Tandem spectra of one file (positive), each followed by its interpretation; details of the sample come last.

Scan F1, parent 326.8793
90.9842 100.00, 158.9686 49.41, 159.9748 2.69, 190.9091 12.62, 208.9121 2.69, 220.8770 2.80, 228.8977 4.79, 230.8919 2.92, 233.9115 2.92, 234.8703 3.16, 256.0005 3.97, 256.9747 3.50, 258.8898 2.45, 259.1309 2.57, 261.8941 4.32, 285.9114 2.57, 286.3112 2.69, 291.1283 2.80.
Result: Reads as inorganic or metal-containing ion. Estimated probability 0.80. RT = 587 s

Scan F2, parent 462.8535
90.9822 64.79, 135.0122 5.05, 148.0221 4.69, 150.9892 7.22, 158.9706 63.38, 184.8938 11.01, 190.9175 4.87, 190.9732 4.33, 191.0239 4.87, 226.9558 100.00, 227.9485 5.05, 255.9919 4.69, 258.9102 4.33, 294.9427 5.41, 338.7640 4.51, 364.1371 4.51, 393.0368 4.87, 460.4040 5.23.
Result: Reads as inorganic or metal-containing ion. This scan alone may not settle the call. Estimated probability 0.73. RT = 588 s

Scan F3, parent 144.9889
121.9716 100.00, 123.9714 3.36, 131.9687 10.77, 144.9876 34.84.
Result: Reads as inorganic or metal-containing ion. Estimated probability 0.80. RT = 587 s

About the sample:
Sample origin: Homo sapiens
Instrument: impact
Extract: ethanol-water (9:1)
Clinical group: healthy
Method: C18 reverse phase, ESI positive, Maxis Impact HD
Time: day 6
Material: feces
Title: Malawi Legume Study
